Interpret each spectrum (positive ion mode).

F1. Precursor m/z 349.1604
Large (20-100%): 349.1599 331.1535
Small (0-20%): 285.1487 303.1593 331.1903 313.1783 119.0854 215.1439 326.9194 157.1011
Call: Low-mass fragments fit 157.1011 C12H13+, 119.0854 C9H11+. No confident formula. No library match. RT = 6.7 min

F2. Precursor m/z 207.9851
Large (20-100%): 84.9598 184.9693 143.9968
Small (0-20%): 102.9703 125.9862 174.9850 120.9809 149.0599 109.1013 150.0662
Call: Likely inorganic or metal-containing ion. (p = 0.80). RT = 6.7 min

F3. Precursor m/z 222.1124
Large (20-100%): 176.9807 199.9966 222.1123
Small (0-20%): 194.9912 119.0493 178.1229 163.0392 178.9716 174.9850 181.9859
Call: Best ion formula, uncertain: C12H16NO3+. A better scan would help confirm this. Some main peaks are unassigned, so the spectrum may be mixed. RT = 6.5 min

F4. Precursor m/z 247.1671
Large (20-100%): 124.0870 [C6H10N3+]
Small (0-20%): 175.0017 125.0908
Call: Best ion formula, uncertain: C12H19N6+. A better scan would help confirm this. (p = 0.72). RT = 6.5 min

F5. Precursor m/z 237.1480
Large (20-100%): 237.1485 [C14H21O3+ precursor] 196.9616 213.9232 159.1166 [C12H15+]
Small (0-20%): 214.9716 163.0752 [C10H11O2+] 219.1382 [C14H19O2+] 181.0861 [C10H13O3+] 135.0802 [C9H11O+] 107.0851 [C8H11+]
Call: Ion C14H21O3+, likely [M+H]+ of C14H20O3; structure open. (p = 0.81). RT = 6.6 min

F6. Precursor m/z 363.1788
Large (20-100%): 363.1788 [C20H27O6+ precursor] 135.0807 [C9H11O+] 345.1706 [C20H25O5+] 149.0237 [C8H5O3+] 347.1497 [C19H23O6+]
Small (0-20%): 346.1690 299.1633 [C19H23O3+] 107.0856 [C8H11+] 267.1373 [C18H19O2+] 345.1316
Call: Tentatively Enmein, C=C1C(=O)C23CC1CCC2C12COC(O)C1C(C)(C)C(O)CC2OC3=O (C20H26O6, [M+H]+). (p = 0.53). RT = 6.4 min.
Ranked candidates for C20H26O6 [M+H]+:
Enmein, C=C1C(=O)C23CC1CCC2C12COC(O)C1C(C)(C)C(O)CC2OC3=O, p=53%
C=C1C2CCC3C(C2)(C(=O)OC2CCC4(C)COC5OC(O)C23C54)C1O, p=4%
Ailantinol F, CC1=C(O)C(=O)C2C3(C)C(=O)C(O)CC(C)C3CC3OC(=O)CC1C32C, p=3%
CC1C(=O)C23CC1CCC2C12C(CC4OC1OC(O)C2C4(C)C)OC3=O (in silico), p=3%
none of these, p=37%

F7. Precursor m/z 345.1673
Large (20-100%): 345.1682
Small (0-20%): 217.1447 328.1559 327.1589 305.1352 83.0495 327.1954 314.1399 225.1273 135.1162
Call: Composition C20H25O5+; not identified further. A better scan would help confirm this. RT = 6.7 min

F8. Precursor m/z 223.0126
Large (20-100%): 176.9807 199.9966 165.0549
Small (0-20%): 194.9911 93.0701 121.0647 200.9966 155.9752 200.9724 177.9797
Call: Likely metal adduct ion. (p = 0.56). RT = 6.7 min

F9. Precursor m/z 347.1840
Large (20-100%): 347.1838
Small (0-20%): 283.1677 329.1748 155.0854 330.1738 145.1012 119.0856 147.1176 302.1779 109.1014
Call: Composition C20H27O5+; not identified further. RT = 6.5 min

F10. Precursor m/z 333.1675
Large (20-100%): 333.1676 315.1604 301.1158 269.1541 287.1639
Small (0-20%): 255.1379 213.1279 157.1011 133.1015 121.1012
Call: Low-mass fragments fit 157.1011 C12H13+, 133.1015 C10H13+, 121.1012 C9H13+. No confident formula. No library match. RT = 6.4 min

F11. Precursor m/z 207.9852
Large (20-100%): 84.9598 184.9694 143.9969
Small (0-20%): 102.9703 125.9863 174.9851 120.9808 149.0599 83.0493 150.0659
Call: Likely inorganic or metal-containing ion. (p = 0.80). RT = 6.5 min

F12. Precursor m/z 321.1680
Large (20-100%): 321.1682 [C18H25O5+ precursor] 303.1591 [C18H23O4+] 257.1530 [C17H21O2+] 304.1570
Small (0-20%): 109.0650 [C7H9O+] 243.1383 [C16H19O2+] 215.1444 285.1489 [C18H21O3+] 215.1069 [C14H15O2+] 133.1010 [C10H13+]
Call: Best ion formula, uncertain: C18H25O5+. (p = 0.83). RT = 6.5 min

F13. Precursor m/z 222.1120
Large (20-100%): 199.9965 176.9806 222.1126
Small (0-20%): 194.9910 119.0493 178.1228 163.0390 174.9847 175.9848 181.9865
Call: Best ion formula, uncertain: C12H16NO3+. A better scan would help confirm this. Some main peaks are unassigned, so the spectrum may be mixed. RT = 6.6 min

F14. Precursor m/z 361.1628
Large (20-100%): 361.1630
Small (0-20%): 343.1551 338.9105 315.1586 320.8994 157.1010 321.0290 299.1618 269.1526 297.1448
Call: Best ion formula, uncertain: C20H25O6+. RT = 6.5 min

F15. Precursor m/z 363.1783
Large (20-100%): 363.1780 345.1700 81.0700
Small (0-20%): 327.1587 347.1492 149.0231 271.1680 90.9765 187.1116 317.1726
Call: Precursor loses 2 H2O to 327.1587, CH2O2 to 317.1726. Formula candidates: C20H27O6+, score 0.79. If right, neutral C20H26O6, [M+H]+. If C20H27O6+: fragment formulas: 347.1492 C19H23O6+, 345.1700 C20H25O5+, 327.1587 C20H23O4+, 271.1680 C18H23O2+, 187.1116 C13H15O+, 149.0231 C8H5O3+, 81.0700 C6H9+. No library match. RT = 6.7 min

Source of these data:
Source given for the study: environmental samples
Instrument: Q Exactive
Preparation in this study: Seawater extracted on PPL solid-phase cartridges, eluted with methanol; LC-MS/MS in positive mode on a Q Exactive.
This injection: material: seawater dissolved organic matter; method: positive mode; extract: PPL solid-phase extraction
Title: Marine DOM Hawaii K-Bay Survey
